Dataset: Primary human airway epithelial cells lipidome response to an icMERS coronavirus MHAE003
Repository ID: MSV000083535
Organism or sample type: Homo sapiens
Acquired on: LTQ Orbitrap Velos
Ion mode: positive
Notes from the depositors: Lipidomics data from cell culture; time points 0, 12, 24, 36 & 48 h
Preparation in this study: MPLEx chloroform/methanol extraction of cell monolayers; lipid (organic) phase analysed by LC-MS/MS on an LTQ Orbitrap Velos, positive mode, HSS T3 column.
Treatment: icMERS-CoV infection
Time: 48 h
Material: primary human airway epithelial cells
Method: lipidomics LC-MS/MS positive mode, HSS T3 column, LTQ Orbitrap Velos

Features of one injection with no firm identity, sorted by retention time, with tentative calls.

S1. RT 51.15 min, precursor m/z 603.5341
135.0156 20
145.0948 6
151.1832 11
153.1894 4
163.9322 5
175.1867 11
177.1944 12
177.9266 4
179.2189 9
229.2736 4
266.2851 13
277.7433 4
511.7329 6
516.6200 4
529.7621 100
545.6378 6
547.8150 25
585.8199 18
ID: Ion formula C39H71O4+; adduct and structure open. This scan alone may not settle the call.

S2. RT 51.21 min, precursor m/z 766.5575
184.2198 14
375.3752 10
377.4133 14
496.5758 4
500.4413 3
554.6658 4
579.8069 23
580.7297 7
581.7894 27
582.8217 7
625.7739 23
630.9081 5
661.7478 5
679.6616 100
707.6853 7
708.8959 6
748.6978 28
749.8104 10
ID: Best ion formula, uncertain: C40H81NO10P+. Much of the strong signal is not assigned to this ion.

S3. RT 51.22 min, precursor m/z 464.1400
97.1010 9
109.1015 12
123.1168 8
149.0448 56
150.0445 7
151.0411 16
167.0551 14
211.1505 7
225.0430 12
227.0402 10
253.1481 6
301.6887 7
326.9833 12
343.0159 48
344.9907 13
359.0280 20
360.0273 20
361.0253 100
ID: Fragments with one fitting formula: 123.1168 C9H15+, 109.1015 C8H13+, 97.1010 C7H13+. No confident formula. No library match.

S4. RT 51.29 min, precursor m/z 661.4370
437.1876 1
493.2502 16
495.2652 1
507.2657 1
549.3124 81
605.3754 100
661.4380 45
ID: Losses from the precursor: C4H8 to 605.3754. Candidate ion formulas, none certain: C42H62O4P+, score 0.61. If right, neutral C42H61O4P, [M+H]+. Under C42H62O4P+: assigned ions: 605.3754 C38H54O4P+, 549.3124 C34H46O4P+, 493.2502 C30H38O4P+. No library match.

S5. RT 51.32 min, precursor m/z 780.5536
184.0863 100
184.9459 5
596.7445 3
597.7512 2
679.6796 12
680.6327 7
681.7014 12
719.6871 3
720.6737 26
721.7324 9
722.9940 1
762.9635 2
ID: Best ion formula, uncertain: C44H79NO8P+. Class: Glycerophospholipids. (p = 0.77)

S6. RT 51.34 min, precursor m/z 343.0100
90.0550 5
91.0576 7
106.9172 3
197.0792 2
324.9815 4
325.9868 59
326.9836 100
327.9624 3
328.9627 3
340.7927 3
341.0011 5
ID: Likely inorganic or metal-containing ion. (p = 0.80)

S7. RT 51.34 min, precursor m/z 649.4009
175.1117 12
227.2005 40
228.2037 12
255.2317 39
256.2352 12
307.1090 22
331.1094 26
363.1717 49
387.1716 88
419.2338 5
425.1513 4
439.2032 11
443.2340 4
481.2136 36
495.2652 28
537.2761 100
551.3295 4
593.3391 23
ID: Losses from the precursor: C4H8 to 593.3391. Candidate ion formulas, none certain: C40H58O5P+, score 0.15. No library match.

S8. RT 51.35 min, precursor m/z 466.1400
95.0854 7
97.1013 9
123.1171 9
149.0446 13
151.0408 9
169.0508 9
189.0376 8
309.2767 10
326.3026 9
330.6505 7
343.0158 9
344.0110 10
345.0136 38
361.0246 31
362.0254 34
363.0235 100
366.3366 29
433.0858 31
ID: Fragments with one fitting formula: 123.1171 C9H15+, 97.1013 C7H13+, 95.0854 C7H11+. No confident formula. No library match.

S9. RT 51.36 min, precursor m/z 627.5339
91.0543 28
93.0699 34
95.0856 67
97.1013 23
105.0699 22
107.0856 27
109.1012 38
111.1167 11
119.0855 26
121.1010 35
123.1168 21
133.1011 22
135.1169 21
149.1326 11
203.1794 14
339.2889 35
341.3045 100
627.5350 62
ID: Best ion formula, uncertain: C41H71O4+.
Peak formulas, by exact mass: m/z 91.0543 C7H7+; m/z 93.0699 C7H9+; m/z 95.0856 C7H11+; m/z 97.1013 C7H13+; m/z 105.0699 C8H9+; m/z 107.0856 C8H11+; m/z 109.1012 C8H13+; m/z 111.1167 C8H15+; m/z 119.0855 C9H11+; m/z 121.1010 C9H13+; m/z 123.1168 C9H15+; m/z 133.1011 C10H13+; m/z 135.1169 C10H15+; m/z 149.1326 C11H17+; m/z 203.1794 C15H23+; m/z 339.2889 C21H39O3+; m/z 341.3045 C21H41O3+; m/z 627.5350 C41H71O4+ (precursor)

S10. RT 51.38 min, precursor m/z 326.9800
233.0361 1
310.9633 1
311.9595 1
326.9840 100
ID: Likely inorganic or metal-containing ion. (p = 0.80)

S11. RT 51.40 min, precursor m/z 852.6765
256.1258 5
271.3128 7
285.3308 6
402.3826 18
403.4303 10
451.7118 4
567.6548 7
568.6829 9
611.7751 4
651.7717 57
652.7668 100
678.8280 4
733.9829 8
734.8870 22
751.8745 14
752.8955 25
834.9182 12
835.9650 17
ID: Ion formula C46H94NO12+; adduct and structure open. This scan alone may not settle the call. Much of the strong signal is not assigned to this ion.

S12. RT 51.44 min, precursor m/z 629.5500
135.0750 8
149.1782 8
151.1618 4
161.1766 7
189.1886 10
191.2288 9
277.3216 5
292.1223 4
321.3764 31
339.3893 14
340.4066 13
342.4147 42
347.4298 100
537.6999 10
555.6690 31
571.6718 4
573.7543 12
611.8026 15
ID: Ion formula C41H73O4+; adduct and structure open. This scan alone may not settle the call. Much of the strong signal is not assigned to this ion.

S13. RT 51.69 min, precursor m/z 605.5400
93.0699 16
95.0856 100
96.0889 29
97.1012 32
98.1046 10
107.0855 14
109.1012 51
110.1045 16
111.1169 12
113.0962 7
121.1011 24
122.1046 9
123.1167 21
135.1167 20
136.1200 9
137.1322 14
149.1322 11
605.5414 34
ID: Best ion formula, uncertain: C39H71O4+. The selected precursor is its M+2 isotope peak. (p = 0.50)

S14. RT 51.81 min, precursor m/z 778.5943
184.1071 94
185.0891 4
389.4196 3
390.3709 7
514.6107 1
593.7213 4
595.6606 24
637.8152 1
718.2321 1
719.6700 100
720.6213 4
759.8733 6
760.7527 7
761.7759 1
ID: Best ion formula, uncertain: C42H85NO9P+. This scan alone may not settle the call. Much of the strong signal is not assigned to this ion.

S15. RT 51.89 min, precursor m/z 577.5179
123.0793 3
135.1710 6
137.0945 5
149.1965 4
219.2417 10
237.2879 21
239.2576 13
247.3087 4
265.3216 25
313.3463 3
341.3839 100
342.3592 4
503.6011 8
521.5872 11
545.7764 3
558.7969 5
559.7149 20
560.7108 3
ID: Ion formula C37H69O4+; adduct and structure open. This scan alone may not settle the call. Much of the strong signal is not assigned to this ion.

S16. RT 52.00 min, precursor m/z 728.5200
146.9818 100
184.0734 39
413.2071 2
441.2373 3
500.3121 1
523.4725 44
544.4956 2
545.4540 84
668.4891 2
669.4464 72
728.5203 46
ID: C38H76NNaO8P+; most likely C38H76NO8P as [M+Na]+. No structure assigned. Class: Glycerophospholipids. (p = 0.89).
Peak formulas, by exact mass: m/z 146.9818 C2H5NaO4P+; m/z 523.4725 C33H63O4+; m/z 669.4464 C35H67NaO8P+; m/z 728.5203 C38H76NNaO8P+ (precursor)

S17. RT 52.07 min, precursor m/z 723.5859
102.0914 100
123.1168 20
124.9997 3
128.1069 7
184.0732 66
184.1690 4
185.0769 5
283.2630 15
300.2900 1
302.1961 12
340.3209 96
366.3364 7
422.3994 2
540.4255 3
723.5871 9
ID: Fragments with one fitting formula: 123.1168 C9H15+, 102.0914 C5H12NO+. No confident formula. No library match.

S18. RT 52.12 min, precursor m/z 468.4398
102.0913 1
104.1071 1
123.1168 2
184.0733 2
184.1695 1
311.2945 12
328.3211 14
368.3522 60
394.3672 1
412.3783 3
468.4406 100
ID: [M+H]+ of C29H57NO3; probably CCCCCCCCCCCCCCCCCC(=O)OCCN1C(C)(C)CC(O)CC1(C)C or a near isomer. Class: Fatty Acyls. (p = 0.74).
Peak formulas, by exact mass: m/z 311.2945 C20H39O2+; m/z 328.3211 C20H42NO2+; m/z 368.3522 C23H46NO2+; m/z 412.3783 C25H50NO3+; m/z 468.4406 C29H58NO3+ (precursor)
Structure candidates for C29H57NO3 [M+H]+, most likely first: CCCCCCCCCCCCCCCCCC(=O)OCCN1C(C)(C)CC(O)CC1(C)C, p=74%; not listed, p=26%

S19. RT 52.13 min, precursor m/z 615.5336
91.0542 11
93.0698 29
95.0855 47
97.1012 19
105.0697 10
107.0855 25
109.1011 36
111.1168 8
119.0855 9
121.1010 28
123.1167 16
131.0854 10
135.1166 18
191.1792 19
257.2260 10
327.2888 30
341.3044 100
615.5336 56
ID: Best ion formula, uncertain: C40H71O4+. Class: Glycerolipids. (p = 0.87).
Peak formulas, by exact mass: m/z 91.0542 C7H7+; m/z 93.0698 C7H9+; m/z 95.0855 C7H11+; m/z 97.1012 C7H13+; m/z 105.0697 C8H9+; m/z 107.0855 C8H11+; m/z 109.1011 C8H13+; m/z 111.1168 C8H15+; m/z 119.0855 C9H11+; m/z 121.1010 C9H13+; m/z 123.1167 C9H15+; m/z 131.0854 C10H11+; m/z 135.1166 C10H15+; m/z 191.1792 C14H23+; m/z 257.2260 C19H29+; m/z 327.2888 C20H39O3+; m/z 341.3044 C21H41O3+; m/z 615.5336 C40H71O4+ (precursor)

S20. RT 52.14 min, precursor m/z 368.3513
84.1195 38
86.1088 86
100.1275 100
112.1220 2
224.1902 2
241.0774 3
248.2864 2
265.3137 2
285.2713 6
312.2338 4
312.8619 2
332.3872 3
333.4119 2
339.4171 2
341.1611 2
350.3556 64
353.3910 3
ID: Ion formula C23H46NO2+; adduct and structure open. This scan alone may not settle the call. Much of the strong signal is not assigned to this ion.

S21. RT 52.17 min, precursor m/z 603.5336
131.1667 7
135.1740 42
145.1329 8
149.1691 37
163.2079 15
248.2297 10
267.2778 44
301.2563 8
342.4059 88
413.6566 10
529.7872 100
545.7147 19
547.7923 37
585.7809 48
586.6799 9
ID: Best ion formula, uncertain: C39H71O4+.

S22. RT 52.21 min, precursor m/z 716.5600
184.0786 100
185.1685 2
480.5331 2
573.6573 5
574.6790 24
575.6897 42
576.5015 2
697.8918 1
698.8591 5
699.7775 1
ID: Best ion formula, uncertain: C40H79NO7P+. Much of the strong signal is not assigned to this ion.

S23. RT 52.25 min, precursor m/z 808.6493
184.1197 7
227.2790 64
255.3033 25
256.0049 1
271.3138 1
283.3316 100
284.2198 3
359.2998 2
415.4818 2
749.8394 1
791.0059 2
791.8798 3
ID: Ion formula C44H90NO11+; adduct and structure open. This scan alone may not settle the call. Much of the strong signal is not assigned to this ion.

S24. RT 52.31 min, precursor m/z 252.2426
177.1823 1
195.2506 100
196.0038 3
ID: Ion formula C15H30N3+; adduct and structure open. This scan alone may not settle the call. Much of the strong signal is not assigned to this ion.

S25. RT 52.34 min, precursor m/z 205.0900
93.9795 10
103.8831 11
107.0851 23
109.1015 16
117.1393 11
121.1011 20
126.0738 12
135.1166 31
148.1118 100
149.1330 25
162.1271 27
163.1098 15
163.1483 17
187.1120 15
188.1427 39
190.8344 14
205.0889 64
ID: Fragments with one fitting formula: 109.1015 C8H13+. No confident formula. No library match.
